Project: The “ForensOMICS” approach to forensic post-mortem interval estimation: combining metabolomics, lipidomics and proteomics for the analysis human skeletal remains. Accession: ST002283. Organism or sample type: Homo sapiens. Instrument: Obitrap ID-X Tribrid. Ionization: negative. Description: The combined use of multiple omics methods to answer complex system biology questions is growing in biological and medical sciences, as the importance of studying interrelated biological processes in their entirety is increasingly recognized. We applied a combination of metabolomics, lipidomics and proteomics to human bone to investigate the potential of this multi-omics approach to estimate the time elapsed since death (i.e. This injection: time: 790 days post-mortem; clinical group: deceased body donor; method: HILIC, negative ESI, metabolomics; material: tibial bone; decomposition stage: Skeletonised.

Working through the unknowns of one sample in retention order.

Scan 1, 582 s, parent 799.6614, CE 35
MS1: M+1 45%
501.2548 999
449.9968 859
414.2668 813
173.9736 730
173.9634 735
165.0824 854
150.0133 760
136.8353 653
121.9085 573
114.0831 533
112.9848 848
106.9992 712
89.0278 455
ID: The ion is C46H92N2O6P-. Another ion of the same compound would help confirm this. Some main peaks are unassigned, so the spectrum may be mixed.

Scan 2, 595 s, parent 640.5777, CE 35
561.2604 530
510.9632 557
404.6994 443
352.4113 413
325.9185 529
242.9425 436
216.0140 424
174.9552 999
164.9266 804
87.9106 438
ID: Likely inorganic or metal-containing ion. (p = 0.65) The spectrum may be mixed.

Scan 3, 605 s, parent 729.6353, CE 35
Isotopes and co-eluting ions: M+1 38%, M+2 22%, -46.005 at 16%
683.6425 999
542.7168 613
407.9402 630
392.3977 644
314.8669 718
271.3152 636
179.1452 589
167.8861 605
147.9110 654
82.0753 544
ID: Tentative composition C43H86NO7-. The selected precursor is its M+1 isotope peak.

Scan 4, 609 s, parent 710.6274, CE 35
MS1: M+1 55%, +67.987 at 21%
664.6275 999 C42H82NO4- loss of CH2O2
646.6133 26
634.6122 22
616.6067 48 C41H78NO2- loss of C2H6O4
408.3856 72 C26H50NO2-
383.3528 29
365.3427 33
337.3485 104 C23H45O-
266.2495 28
237.2221 30
ID: Likely the lipid Cer 42:1;O3 (C42H83NO4, [M+HCOO]-). (p = 0.77)

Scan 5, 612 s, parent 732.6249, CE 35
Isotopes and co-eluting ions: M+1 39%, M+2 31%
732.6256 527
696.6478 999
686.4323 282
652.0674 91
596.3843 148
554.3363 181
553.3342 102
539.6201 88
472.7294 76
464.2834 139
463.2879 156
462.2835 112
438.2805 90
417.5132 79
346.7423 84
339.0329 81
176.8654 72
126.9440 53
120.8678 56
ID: C43H87ClNO5-; most likely C43H87NO5 as [M+Cl]-. No structure assigned.

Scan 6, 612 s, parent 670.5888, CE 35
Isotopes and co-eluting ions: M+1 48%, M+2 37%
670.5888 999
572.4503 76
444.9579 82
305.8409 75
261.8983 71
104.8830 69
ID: Likely inorganic or metal-containing ion. (p = 0.65)

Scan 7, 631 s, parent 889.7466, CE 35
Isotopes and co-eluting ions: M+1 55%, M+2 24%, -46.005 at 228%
877.2690 47
843.7410 999 C54H99O6- loss of CH2O2
812.5945 42
581.5120 54 C36H69O5-
563.5012 77 C36H67O4-
561.4871 92 C36H65O4-
432.9439 37
410.0976 43
397.8576 40
342.3993 38
300.7098 50
299.2575 174 C18H35O3-
281.2469 709 C18H33O2-
279.2311 439 C18H31O2-
157.8185 31
145.8811 40
109.9121 31
ID: Tentative composition C55H101O8-. (p = 0.63)

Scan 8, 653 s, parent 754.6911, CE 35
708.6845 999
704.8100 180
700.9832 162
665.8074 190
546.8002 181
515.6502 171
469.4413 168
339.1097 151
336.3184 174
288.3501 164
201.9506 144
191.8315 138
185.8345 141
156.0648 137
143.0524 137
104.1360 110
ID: Tentative composition C46H92NO6-. Some main peaks are unassigned, so the spectrum may be mixed. The spectrum may be mixed.

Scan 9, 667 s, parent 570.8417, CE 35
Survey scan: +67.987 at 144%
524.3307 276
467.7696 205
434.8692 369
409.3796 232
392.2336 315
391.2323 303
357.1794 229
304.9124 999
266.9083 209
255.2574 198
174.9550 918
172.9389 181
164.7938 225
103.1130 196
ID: Likely inorganic or metal-containing ion. (p = 0.80)

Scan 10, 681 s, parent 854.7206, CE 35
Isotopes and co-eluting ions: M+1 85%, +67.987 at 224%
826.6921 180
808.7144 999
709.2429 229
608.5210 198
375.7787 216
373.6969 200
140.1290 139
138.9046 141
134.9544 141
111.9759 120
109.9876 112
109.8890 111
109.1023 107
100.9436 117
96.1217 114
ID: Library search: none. Formula: undetermined. Precursor loses C2H4 to 826.6921, CH2O2 to 808.7144.

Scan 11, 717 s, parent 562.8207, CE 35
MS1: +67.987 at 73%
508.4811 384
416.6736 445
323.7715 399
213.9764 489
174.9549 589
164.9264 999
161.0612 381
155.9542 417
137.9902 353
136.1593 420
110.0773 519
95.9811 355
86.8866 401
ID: Likely inorganic or metal-containing ion. (p = 0.65)

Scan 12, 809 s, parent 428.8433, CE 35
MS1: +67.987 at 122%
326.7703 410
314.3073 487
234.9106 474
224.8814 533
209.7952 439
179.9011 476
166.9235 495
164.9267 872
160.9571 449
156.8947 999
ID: Likely inorganic or metal-containing ion. (p = 0.65)

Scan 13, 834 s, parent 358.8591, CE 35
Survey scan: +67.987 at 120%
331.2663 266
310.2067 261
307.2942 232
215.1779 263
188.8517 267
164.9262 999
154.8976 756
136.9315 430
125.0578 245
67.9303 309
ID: Likely inorganic or metal-containing ion. This scan alone may not settle the call. (p = 0.78)
